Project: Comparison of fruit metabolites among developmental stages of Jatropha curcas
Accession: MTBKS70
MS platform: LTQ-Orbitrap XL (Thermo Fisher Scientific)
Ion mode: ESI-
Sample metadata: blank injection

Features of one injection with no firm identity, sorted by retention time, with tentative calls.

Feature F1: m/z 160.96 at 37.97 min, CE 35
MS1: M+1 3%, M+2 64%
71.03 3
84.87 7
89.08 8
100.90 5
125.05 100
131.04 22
The ion is C6H3Cl2O-. A better scan would help confirm this.

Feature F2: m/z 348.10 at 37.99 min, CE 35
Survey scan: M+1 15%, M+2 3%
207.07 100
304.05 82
[M-H]- of C16H19N3O4S; a weak lead is Ampicillin, CC1(C)SC2C(NC(=O)C(N)c3ccccc3)C(=O)N2C1C(=O)O or something close to it. A better scan would help confirm this.
Candidates for C16H19N3O4S [M-H]-, with the chance of each: Ampicillin, CC1(C)SC2C(NC(=O)C(N)c3ccccc3)C(=O)N2C1C(=O)O (0.56); CC1(C)SC2CN(NC(=O)Cc3ccccc3)C(=O)N2C1C(=O)O (0.06); Penicillin T, CC1(C)SC2C(NC(=O)Cc3ccc(N)cc3)C(=O)N2C1C(=O)O (0.06); cephradine, CC1=C(C(=O)O)N2C(=O)C(NC(=O)C(N)C3=CCC=CC3)C2SC1 (0.04); none of these (0.28)

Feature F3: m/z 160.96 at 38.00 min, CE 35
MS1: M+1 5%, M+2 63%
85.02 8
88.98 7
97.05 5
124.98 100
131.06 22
The ion is C6H3Cl2O-. A better scan would help confirm this.

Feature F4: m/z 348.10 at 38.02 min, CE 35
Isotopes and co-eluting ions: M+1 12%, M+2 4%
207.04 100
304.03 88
[M-H]- of C16H19N3O4S; a weak lead is Ampicillin, CC1(C)SC2C(NC(=O)C(N)c3ccccc3)C(=O)N2C1C(=O)O or something close to it. A better scan would help confirm this.
Candidates for C16H19N3O4S [M-H]-, with the chance of each: Ampicillin, CC1(C)SC2C(NC(=O)C(N)c3ccccc3)C(=O)N2C1C(=O)O (0.56); CC1(C)SC2CN(NC(=O)Cc3ccccc3)C(=O)N2C1C(=O)O (0.06); Penicillin T, CC1(C)SC2C(NC(=O)Cc3ccc(N)cc3)C(=O)N2C1C(=O)O (0.06); cephradine, CC1=C(C(=O)O)N2C(=O)C(NC(=O)C(N)C3=CCC=CC3)C2SC1 (0.04); none of these (0.28)

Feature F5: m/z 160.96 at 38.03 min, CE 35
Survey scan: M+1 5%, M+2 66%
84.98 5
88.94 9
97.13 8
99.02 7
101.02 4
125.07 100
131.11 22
The ion is C6H3Cl2O-. A better scan would help confirm this.

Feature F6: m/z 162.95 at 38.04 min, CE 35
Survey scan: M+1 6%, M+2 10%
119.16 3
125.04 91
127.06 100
Ion formula probably C6H3Cl2O-. The selected precursor is its M+2 isotope peak.

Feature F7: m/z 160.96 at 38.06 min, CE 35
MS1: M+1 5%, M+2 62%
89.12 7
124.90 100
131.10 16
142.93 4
Ion formula probably C6H3Cl2O-. May be an in-source fragment.

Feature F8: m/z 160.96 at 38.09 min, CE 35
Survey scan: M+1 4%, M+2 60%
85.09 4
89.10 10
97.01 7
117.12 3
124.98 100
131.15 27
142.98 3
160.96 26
Ion formula probably C6H3Cl2O-. May be an in-source fragment.

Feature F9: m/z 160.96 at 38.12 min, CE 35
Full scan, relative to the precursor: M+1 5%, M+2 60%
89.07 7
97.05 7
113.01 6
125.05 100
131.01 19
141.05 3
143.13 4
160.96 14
Ion formula probably C6H3Cl2O-. May be an in-source fragment.

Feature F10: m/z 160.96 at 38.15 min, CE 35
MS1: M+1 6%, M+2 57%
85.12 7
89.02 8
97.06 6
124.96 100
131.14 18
Ion formula probably C6H3Cl2O-. A better scan would help confirm this.

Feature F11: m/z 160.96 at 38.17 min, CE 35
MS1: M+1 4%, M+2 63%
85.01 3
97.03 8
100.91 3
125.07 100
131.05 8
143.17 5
Ion formula probably C6H3Cl2O-. A better scan would help confirm this.

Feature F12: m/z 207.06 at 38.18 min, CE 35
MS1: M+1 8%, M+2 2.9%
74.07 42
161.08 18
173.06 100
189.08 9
Ion formula probably C10H11N2OS-. May be an in-source fragment.

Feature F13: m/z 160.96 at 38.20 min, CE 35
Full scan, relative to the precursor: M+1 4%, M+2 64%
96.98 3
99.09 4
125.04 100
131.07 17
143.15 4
Ion formula probably C6H3Cl2O-. A better scan would help confirm this.

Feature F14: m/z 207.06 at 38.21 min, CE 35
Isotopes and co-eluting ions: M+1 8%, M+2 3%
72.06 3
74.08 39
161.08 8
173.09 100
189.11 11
Ion formula probably C10H11N2OS-. May be an in-source fragment.

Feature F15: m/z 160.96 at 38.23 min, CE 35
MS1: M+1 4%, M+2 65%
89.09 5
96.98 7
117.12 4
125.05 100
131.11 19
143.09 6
Ion formula probably C6H3Cl2O-. A better scan would help confirm this.

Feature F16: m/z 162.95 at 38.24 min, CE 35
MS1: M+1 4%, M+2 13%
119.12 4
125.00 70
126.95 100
Ion formula probably C6H3Cl2O-. The selected precursor is its M+2 isotope peak.
